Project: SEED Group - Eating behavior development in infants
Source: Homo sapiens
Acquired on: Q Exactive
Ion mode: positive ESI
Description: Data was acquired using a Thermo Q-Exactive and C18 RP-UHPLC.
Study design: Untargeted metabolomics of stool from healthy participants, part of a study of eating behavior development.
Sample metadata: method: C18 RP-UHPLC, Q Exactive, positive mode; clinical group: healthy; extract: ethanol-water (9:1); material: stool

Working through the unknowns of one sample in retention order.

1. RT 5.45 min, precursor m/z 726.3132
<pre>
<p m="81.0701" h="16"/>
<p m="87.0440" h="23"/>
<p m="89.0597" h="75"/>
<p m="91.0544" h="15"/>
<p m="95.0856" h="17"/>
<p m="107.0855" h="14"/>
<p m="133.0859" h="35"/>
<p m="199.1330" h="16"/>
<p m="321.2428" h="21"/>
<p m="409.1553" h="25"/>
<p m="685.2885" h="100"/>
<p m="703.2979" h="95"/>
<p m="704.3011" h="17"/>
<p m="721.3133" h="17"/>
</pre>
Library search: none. No confident formula. By mass alone: 107.0855 C8H11+, 95.0856 C7H11+, 91.0544 C7H7+, 89.0597 C4H9O2+, 87.0440 C4H7O2+, 81.0701 C6H9+. Possible markers: 89.0597 (polyethylene glycol unit).

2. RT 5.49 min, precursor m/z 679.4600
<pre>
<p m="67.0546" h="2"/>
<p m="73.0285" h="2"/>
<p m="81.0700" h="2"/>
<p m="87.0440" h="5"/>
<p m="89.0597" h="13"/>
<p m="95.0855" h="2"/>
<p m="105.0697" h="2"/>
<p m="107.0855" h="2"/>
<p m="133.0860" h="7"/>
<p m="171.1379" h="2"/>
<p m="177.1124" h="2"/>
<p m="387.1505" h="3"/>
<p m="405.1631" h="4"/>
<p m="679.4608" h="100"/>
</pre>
Tentatively PPG (11), CC(O)COC(C)COC(C)COC(C)COC(C)COC(C)COC(C)COC(C)COC(C)COC(C)COC(C)CO (C33H68O12, [M+Na]+). Another ion of the same compound would help confirm this.
Peak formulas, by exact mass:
67.0546: C5H7+
73.0285: C3H5O2+
81.0700: C6H9+
87.0440: C4H7O2+
89.0597: C4H9O2+
95.0855: C7H11+
105.0697: C8H9+
107.0855: C8H11+
171.1379: C10H19O2+
177.1124: C8H17O4+
679.4608: C33H68NaO12+ (precursor)

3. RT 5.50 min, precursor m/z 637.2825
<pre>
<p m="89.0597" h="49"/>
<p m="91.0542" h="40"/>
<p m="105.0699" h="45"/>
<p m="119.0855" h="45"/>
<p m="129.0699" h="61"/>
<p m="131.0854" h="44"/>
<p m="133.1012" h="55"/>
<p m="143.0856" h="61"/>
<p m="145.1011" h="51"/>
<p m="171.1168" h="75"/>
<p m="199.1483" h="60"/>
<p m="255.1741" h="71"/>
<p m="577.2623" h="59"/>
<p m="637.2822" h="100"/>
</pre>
Tentative composition C30H46NaO13+.
Peak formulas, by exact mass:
89.0597: C4H9O2+
91.0542: C7H7+
105.0699: C8H9+
119.0855: C9H11+
129.0699: C10H9+
131.0854: C10H11+
143.0856: C11H11+
145.1011: C11H13+
171.1168: C13H15+
199.1483: C15H19+
255.1741: C18H23O+
577.2623: C28H42NaO11+
637.2822: C30H46NaO13+ (precursor)

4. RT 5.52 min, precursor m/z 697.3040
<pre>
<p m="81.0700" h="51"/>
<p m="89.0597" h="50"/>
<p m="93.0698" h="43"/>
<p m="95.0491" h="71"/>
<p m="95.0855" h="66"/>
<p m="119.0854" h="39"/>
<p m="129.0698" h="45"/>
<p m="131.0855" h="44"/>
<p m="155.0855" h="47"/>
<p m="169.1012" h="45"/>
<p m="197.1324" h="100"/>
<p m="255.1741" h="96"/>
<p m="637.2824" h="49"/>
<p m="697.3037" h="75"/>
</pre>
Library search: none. Formula candidates: C27H54O18P+ (100% of fragment height); C32H50NaO15+ (100% of fragment height). Losses from the precursor: C2H4O2 to 637.2824. By mass alone: 169.1012 C13H13+, 155.0855 C12H11+, 131.0855 C10H11+, 129.0698 C10H9+, 119.0854 C9H11+, 95.0855 C7H11+, 95.0491 C6H7O+, 93.0698 C7H9+, 89.0597 C4H9O2+, 81.0700 C6H9+. Possible markers: 89.0597 (polyethylene glycol unit).

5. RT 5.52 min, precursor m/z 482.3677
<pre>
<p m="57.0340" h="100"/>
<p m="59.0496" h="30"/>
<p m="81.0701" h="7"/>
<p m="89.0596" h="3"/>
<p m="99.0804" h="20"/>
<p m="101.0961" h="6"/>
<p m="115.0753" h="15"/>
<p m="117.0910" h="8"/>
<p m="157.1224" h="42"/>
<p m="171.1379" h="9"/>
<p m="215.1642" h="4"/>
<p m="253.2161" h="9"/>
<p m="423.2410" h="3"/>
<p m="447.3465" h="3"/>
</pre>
Ion C24H52NO8+, likely [M+NH4]+ of C24H48O8; structure open.
Peak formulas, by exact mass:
57.0340: C3H5O+
59.0496: C3H7O+
81.0701: C6H9+
99.0804: C6H11O+
101.0961: C6H13O+
115.0753: C6H11O2+
117.0910: C6H13O2+
157.1224: C9H17O2+
171.1379: C10H19O2+
253.2161: C16H29O2+
Candidates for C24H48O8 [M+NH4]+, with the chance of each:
C=CCOCC(C)OCC(C)OCC(C)OCC(C)OCC(C)OCC(C)OCC(C)O (in silico): 10%
1,5,9,13,17,21,25,29-octaoxacyclodotriacontane, C1COCCCOCCCOCCCOCCCOCCCOCCCOCCCOC1: 8%
none of these: 82%

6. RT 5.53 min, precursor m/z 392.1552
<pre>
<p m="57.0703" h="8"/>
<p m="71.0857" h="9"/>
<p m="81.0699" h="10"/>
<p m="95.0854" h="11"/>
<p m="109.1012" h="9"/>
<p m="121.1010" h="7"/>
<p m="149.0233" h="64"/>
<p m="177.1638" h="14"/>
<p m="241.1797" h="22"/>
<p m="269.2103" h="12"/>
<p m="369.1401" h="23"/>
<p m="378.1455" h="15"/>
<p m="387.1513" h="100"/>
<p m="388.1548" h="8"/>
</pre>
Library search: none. No confident formula. By mass alone: 121.1010 C9H13+, 109.1012 C8H13+, 95.0854 C7H11+, 81.0699 C6H9+, 71.0857 C5H11+, 57.0703 C4H9+.

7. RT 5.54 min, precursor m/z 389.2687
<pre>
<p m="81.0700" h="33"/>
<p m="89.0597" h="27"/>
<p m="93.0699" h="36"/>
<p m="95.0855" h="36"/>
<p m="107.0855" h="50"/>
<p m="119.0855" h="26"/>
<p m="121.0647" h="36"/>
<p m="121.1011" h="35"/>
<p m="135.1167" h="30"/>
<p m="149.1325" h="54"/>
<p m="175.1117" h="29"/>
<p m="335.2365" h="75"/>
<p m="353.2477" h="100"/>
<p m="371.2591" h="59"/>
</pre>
Tentatively 3,6-Diketocholanic acid, CC(CCC(=O)O)C1CCC2C3CC(=O)C4CC(=O)CCC4(C)C3CCC12C or a related isomer (C24H36O4, [M+H]+).
Peak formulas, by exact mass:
81.0700: C6H9+
93.0699: C7H9+
95.0855: C7H11+
107.0855: C8H11+
119.0855: C9H11+
121.0647: C8H9O+
121.1011: C9H13+
135.1167: C10H15+
149.1325: C11H17+
175.1117: C12H15O+
335.2365: C24H31O+
353.2477: C24H33O2+
371.2591: C24H35O3+
Candidates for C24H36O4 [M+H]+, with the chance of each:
3,6-Diketocholanic acid, CC(CCC(=O)O)C1CCC2C3CC(=O)C4CC(=O)CCC4(C)C3CCC12C: 13%
CC(CCC(=O)O)C1CCC2C3CCC4CC(=O)C(=O)CC4(C)C3CCC12C: 8%
CC(CCC(=O)O)C1CCC2C3C(O)CC4CC(=O)C=CC4(C)C3CCC12C (in silico): 5%
3beta-Hydroxy-11-oxo-5beta-chol-8-en-24-oic Acid, CC(CCC(=O)O)C1CCC2C3=C(C(=O)CC21C)C1(C)CCC(O)CC1CC3: 4%
none of these: 70%

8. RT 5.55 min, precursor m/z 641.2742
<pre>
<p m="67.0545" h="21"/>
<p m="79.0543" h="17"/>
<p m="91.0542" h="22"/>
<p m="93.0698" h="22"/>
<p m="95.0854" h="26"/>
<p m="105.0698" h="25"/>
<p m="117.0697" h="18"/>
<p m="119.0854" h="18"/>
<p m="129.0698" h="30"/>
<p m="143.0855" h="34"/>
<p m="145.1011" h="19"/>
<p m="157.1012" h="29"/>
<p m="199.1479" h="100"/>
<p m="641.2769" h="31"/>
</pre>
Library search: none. Formula candidates: C38H41O9+ (96% of fragment height); C26H45N2O16+ (100% of fragment height). If right, neutral C38H40O9, [M+H]+. If C38H41O9+: fragment formulas: 199.1479 C15H19+, 157.1012 C12H13+, 145.1011 C11H13+, 143.0855 C11H11+, 129.0698 C10H9+, 119.0854 C9H11+, 117.0697 C9H9+, 105.0698 C8H9+, 95.0854 C7H11+, 93.0698 C7H9+, 91.0542 C7H7+, 79.0543 C6H7+, 67.0545 C5H7+.

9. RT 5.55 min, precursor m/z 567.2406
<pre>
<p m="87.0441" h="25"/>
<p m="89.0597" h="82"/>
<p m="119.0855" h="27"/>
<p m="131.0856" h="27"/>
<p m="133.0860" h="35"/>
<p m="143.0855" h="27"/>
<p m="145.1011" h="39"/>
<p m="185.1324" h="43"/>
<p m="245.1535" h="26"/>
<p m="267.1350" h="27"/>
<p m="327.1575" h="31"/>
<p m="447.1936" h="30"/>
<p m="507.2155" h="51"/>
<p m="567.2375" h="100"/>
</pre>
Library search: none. No confident formula. By mass alone: 145.1011 C11H13+, 143.0855 C11H11+, 131.0856 C10H11+, 119.0855 C9H11+, 89.0597 C4H9O2+, 87.0441 C4H7O2+. Possible markers: 89.0597 (polyethylene glycol unit).

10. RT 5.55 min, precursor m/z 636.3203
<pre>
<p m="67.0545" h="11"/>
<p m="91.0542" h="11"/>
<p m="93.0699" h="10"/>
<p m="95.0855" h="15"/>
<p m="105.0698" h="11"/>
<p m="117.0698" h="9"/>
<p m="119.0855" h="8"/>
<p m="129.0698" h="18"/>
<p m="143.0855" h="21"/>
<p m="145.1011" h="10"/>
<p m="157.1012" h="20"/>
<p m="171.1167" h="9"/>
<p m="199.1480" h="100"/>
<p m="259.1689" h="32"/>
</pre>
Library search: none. Formula candidates: C33H50NO9S+ (96% of fragment height). By mass alone: 171.1167 C13H15+, 157.1012 C12H13+, 145.1011 C11H13+, 143.0855 C11H11+, 129.0698 C10H9+, 119.0855 C9H11+, 117.0698 C9H9+, 105.0698 C8H9+, 95.0855 C7H11+, 93.0699 C7H9+, 91.0542 C7H7+, 67.0545 C5H7+.

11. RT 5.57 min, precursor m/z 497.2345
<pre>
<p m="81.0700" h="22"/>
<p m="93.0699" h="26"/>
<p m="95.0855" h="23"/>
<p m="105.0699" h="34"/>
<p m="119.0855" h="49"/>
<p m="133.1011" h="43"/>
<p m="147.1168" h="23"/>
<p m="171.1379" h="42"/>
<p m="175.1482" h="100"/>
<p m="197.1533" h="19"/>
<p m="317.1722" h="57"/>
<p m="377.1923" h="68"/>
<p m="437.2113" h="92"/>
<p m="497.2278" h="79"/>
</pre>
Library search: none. No confident formula. Losses from the precursor: C6H12O6 to 317.1722. By mass alone: 171.1379 C10H19O2+, 147.1168 C11H15+, 119.0855 C9H11+, 105.0699 C8H9+, 95.0855 C7H11+, 93.0699 C7H9+, 81.0700 C6H9+.

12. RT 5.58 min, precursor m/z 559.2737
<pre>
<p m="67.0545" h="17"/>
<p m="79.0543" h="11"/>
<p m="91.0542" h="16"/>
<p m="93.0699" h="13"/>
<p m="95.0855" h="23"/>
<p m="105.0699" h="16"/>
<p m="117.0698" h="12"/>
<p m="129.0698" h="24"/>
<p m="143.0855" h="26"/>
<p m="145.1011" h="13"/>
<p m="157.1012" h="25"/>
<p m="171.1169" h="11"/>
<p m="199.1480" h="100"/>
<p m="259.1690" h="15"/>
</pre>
Tentative composition C27H43O12+.
Peak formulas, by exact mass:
67.0545: C5H7+
79.0543: C6H7+
91.0542: C7H7+
93.0699: C7H9+
95.0855: C7H11+
105.0699: C8H9+
117.0698: C9H9+
129.0698: C10H9+
143.0855: C11H11+
145.1011: C11H13+
157.1012: C12H13+
171.1169: C13H15+
199.1480: C15H19+
259.1690: C17H23O2+

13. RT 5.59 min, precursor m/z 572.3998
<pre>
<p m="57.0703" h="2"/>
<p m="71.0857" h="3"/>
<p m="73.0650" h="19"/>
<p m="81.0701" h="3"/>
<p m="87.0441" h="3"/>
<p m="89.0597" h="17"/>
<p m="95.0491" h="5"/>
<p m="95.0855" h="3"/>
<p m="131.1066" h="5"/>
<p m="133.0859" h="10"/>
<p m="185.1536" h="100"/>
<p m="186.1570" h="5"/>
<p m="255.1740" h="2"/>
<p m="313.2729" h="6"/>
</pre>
Tentatively CCCCCCCCC(=O)OCCOCCOCCOCCOCCOCCOCCOCCOCCO (C27H54O11, [M+NH4]+).
Peak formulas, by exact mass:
73.0650: C4H9O+
89.0597: C4H9O2+
95.0491: C6H7O+
131.1066: C7H15O2+
185.1536: C11H21O2+
313.2729: C19H37O3+
Candidates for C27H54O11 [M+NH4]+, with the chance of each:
CCCCCCCCC(=O)OCCOCCOCCOCCOCCOCCOCCOCCOCCO: 64%
none of these: 36%

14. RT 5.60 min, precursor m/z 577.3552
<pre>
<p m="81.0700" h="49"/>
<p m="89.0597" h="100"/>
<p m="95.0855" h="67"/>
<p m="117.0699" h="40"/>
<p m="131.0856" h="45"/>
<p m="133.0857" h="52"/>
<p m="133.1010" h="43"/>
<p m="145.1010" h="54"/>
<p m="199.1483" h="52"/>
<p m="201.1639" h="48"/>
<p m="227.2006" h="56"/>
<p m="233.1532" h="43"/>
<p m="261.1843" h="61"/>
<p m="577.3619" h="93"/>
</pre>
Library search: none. No confident formula. By mass alone: 145.1010 C11H13+, 131.0856 C10H11+, 117.0699 C9H9+, 95.0855 C7H11+, 89.0597 C4H9O2+, 81.0700 C6H9+. Possible markers: 89.0597 (polyethylene glycol unit).

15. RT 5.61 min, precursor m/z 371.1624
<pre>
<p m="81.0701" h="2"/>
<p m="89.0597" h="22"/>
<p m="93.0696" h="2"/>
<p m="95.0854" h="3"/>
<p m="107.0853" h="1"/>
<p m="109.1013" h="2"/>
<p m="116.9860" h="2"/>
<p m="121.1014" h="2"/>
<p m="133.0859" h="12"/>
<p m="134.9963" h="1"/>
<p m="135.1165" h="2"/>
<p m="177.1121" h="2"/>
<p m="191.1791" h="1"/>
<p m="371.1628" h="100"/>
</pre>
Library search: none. No confident formula. By mass alone: 135.1165 C10H15+, 121.1014 C9H13+, 109.1013 C8H13+, 107.0853 C8H11+, 95.0854 C7H11+, 93.0696 C7H9+, 89.0597 C4H9O2+, 81.0701 C6H9+. Possible markers: 89.0597 (polyethylene glycol unit).

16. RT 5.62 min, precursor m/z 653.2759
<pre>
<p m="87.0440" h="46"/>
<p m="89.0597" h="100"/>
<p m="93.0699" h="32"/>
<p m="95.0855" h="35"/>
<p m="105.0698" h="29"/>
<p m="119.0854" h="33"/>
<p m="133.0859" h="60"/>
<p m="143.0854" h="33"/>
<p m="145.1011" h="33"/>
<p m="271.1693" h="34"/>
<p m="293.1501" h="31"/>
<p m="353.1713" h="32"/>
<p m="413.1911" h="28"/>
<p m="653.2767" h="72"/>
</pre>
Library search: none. Formula candidates: C27H45N2O16+ (100% of fragment height). If C27H45N2O16+: assigned ions: 413.1911 C19H29N2O8+, 353.1713 C17H25N2O6+, 293.1501 C15H21N2O4+, 271.1693 C18H23O2+, 145.1011 C11H13+, 143.0854 C11H11+, 119.0854 C9H11+, 105.0698 C8H9+, 95.0855 C7H11+, 93.0699 C7H9+, 89.0597 C4H9O2+, 87.0440 C4H7O2+.

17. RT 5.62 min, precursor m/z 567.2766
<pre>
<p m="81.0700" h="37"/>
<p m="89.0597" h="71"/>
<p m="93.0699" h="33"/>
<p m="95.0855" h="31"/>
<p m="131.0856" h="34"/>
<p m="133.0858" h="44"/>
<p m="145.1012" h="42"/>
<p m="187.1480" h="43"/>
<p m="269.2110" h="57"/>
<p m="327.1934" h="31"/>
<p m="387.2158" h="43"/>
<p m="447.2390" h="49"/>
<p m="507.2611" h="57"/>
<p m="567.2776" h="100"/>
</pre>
Ion C27H44NaO11+, likely [M+Na]+ of C27H44O11; structure open. Another ion of the same compound would help confirm this.
Peak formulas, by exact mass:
81.0700: C6H9+
89.0597: C4H9O2+
93.0699: C7H9+
95.0855: C7H11+
131.0856: C10H11+
145.1012: C11H13+
187.1480: C14H19+
269.2110: C16H29O3+
327.1934: C19H28NaO3+
447.2390: C25H35O7+
567.2776: C27H44NaO11+ (precursor)

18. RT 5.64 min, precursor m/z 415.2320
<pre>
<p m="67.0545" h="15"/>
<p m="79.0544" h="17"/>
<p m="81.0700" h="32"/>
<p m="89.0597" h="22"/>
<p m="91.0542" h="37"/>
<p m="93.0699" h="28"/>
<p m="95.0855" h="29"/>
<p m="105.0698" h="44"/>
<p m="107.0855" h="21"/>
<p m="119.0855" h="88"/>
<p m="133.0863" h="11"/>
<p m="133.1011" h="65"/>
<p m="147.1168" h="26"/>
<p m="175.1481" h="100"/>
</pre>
Ion C21H35O8+, likely [M+H]+ of C21H34O8; structure open.
Peak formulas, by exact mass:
67.0545: C5H7+
79.0544: C6H7+
81.0700: C6H9+
89.0597: C4H9O2+
91.0542: C7H7+
93.0699: C7H9+
95.0855: C7H11+
105.0698: C8H9+
107.0855: C8H11+
119.0855: C9H11+
147.1168: C11H15+
175.1481: C13H19+
Candidates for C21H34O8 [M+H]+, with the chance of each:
CC(=O)OC(C)C=CC1=C(C)CC(OC2OC(CO)C(O)C(O)C2O)CC1(C)C (in silico): 11%
none of these: 89%

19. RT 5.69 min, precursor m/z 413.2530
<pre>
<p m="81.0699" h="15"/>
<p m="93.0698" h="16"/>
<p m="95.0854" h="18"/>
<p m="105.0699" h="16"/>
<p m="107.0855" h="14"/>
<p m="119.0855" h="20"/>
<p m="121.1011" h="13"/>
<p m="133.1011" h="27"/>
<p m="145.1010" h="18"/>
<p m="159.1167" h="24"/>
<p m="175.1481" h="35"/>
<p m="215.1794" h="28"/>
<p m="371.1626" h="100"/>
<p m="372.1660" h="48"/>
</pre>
Ion C22H37O7+, likely [M+H]+ of C22H36O7; structure open. A better scan would help confirm this.
Peak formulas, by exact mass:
81.0699: C6H9+
93.0698: C7H9+
95.0854: C7H11+
105.0699: C8H9+
107.0855: C8H11+
119.0855: C9H11+
121.1011: C9H13+
145.1010: C11H13+
159.1167: C12H15+
175.1481: C13H19+
215.1794: C16H23+

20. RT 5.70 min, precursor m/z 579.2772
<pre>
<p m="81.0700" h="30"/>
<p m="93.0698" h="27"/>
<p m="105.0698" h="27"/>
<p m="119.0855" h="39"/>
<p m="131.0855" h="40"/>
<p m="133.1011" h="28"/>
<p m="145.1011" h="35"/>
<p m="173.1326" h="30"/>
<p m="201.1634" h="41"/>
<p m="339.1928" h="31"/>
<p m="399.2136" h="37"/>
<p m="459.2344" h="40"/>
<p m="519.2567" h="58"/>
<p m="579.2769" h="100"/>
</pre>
Tentative composition C28H44NaO11+.
Peak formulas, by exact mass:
81.0700: C6H9+
93.0698: C7H9+
105.0698: C8H9+
119.0855: C9H11+
131.0855: C10H11+
145.1011: C11H13+
173.1326: C13H17+
201.1634: C15H21+
339.1928: C20H28NaO3+
399.2136: C22H32NaO5+
459.2344: C24H36NaO7+
519.2567: C26H40NaO9+
579.2769: C28H44NaO11+ (precursor)

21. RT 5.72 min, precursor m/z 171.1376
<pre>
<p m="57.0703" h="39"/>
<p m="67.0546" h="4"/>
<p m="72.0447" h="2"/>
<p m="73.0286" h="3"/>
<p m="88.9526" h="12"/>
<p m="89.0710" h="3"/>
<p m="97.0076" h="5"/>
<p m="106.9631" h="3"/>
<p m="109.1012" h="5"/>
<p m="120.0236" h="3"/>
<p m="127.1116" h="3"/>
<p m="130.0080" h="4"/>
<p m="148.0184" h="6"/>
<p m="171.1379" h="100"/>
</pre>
Tentatively 2-hydroxyethyl octanoate, CCCCCCCC(=O)OCCO or a related isomer (C10H20O3, [M+H-H2O]+).
Peak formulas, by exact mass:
57.0703: C4H9+
67.0546: C5H7+
73.0286: C3H5O2+
109.1012: C8H13+
127.1116: C8H15O+
171.1379: C10H19O2+ (precursor)
Candidates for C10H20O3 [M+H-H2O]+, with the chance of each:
2-hydroxyethyl octanoate, CCCCCCCC(=O)OCCO: 28%
none of these: 72%

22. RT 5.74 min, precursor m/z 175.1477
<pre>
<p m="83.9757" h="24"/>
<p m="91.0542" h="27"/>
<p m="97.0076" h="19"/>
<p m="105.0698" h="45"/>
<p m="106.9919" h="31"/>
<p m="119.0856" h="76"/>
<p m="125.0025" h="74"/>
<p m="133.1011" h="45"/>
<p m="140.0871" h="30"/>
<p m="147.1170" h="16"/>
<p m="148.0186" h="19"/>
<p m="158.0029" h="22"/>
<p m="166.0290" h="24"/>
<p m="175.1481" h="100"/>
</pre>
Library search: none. No confident formula. Losses from the precursor: C2H4 to 147.1170, C4H8 to 119.0856. By mass alone: 147.1170 C11H15+, 119.0856 C9H11+, 105.0698 C8H9+, 91.0542 C7H7+. Possible markers: 91.0542 (benzyl or tropylium).

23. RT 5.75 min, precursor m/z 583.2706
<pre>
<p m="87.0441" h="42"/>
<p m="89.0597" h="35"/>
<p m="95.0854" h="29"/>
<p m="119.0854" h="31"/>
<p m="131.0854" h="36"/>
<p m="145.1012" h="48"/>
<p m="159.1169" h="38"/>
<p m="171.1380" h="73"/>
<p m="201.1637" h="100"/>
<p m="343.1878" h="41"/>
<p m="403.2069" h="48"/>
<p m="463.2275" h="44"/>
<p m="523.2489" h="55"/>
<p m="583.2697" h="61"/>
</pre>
Tentative composition C27H44NaO12+. Another ion of the same compound would help confirm this.
Peak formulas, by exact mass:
87.0441: C4H7O2+
89.0597: C4H9O2+
95.0854: C7H11+
119.0854: C9H11+
131.0854: C10H11+
145.1012: C11H13+
159.1169: C12H15+
171.1380: C10H19O2+
201.1637: C15H21+
343.1878: C19H28NaO4+
583.2697: C27H44NaO12+ (precursor)

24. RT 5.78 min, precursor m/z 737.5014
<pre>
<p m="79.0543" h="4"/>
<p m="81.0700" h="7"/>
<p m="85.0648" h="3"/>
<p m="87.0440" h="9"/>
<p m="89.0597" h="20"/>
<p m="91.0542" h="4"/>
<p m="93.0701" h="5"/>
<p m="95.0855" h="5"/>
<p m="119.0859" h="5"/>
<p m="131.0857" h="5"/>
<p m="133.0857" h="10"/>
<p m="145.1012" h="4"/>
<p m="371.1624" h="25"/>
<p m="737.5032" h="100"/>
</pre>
Ion formula C36H74NaO13+; adduct and structure open. Another ion of the same compound would help confirm this.
Peak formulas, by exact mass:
79.0543: C6H7+
81.0700: C6H9+
85.0648: C5H9O+
87.0440: C4H7O2+
89.0597: C4H9O2+
91.0542: C7H7+
93.0701: C7H9+
95.0855: C7H11+
119.0859: C9H11+
131.0857: C10H11+
145.1012: C11H13+
737.5032: C36H74NaO13+ (precursor)

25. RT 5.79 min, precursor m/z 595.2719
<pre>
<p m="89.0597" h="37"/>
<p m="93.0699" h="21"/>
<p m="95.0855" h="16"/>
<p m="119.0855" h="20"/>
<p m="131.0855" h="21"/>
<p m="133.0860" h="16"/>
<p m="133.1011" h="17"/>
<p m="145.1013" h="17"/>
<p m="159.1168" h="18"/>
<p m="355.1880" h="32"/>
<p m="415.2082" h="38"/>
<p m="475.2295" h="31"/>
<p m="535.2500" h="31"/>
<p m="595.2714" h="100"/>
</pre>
Tentative composition C28H44NaO12+. Another ion of the same compound would help confirm this.
Peak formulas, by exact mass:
89.0597: C4H9O2+
93.0699: C7H9+
95.0855: C7H11+
119.0855: C9H11+
131.0855: C10H11+
145.1013: C11H13+
159.1168: C12H15+
355.1880: C20H28NaO4+
415.2082: C22H32NaO6+
475.2295: C24H36NaO8+
535.2500: C26H40NaO10+
595.2714: C28H44NaO12+ (precursor)

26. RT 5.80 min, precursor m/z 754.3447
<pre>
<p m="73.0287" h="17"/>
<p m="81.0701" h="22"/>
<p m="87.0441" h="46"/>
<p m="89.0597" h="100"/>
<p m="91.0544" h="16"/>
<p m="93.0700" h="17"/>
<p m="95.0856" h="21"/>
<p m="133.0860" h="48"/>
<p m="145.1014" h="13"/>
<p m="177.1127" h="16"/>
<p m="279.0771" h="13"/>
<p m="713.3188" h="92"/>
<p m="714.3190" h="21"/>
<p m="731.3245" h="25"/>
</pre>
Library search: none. Formula candidates: C40H52NO13+ (86% of fragment height). By mass alone: 145.1014 C11H13+, 95.0856 C7H11+, 93.0700 C7H9+, 91.0544 C7H7+, 89.0597 C4H9O2+, 87.0441 C4H7O2+, 81.0701 C6H9+, 73.0287 C3H5O2+. Possible markers: 91.0544 (benzyl or tropylium), 89.0597 (polyethylene glycol unit).

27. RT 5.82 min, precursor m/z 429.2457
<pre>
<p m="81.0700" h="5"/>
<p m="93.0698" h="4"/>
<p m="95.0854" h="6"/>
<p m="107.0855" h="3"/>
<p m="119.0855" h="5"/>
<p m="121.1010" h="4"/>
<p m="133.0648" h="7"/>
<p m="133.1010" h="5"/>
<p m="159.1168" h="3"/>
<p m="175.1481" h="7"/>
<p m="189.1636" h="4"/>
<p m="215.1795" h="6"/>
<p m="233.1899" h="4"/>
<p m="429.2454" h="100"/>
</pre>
Tentatively CCCCCCCCCC(=O)OCCOCCOCCOCCOCC(=O)O (C20H38O8, [M+Na]+). A better scan would help confirm this.
Peak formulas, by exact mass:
81.0700: C6H9+
93.0698: C7H9+
95.0854: C7H11+
107.0855: C8H11+
119.0855: C9H11+
121.1010: C9H13+
133.0648: C9H9O+
159.1168: C12H15+
175.1481: C13H19+
189.1636: C14H21+
215.1795: C16H23+
233.1899: C16H25O+
429.2454: C20H38NaO8+ (precursor)
Candidates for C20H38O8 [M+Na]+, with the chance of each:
CCCCCCCCCC(=O)OCCOCCOCCOCCOCC(=O)O: 67%
none of these: 33%

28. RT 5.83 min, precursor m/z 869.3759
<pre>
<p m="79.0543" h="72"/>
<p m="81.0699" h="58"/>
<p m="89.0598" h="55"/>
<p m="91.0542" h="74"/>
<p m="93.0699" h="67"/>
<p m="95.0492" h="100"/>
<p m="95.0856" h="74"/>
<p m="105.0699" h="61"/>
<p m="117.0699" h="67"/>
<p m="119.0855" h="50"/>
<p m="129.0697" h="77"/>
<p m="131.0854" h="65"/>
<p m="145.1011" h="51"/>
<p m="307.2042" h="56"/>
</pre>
Tentative composition C40H62NaO19+. The call may need more than this one scan.
Peak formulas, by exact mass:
79.0543: C6H7+
81.0699: C6H9+
89.0598: C4H9O2+
91.0542: C7H7+
93.0699: C7H9+
95.0492: C6H7O+
95.0856: C7H11+
105.0699: C8H9+
117.0699: C9H9+
119.0855: C9H11+
129.0697: C10H9+
131.0854: C10H11+
145.1011: C11H13+
307.2042: C20H28NaO+

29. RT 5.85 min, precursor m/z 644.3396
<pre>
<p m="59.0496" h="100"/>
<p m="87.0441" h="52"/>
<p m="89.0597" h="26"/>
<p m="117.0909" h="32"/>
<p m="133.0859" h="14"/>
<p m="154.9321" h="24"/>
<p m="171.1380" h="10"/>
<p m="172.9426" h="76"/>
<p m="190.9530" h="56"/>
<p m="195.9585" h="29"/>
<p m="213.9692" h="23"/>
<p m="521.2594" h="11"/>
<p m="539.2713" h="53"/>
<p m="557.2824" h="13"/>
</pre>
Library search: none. No confident formula. By mass alone: 171.1380 C10H19O2+, 117.0909 C6H13O2+, 89.0597 C4H9O2+, 87.0441 C4H7O2+, 59.0496 C3H7O+. Possible markers: 89.0597 (polyethylene glycol unit).
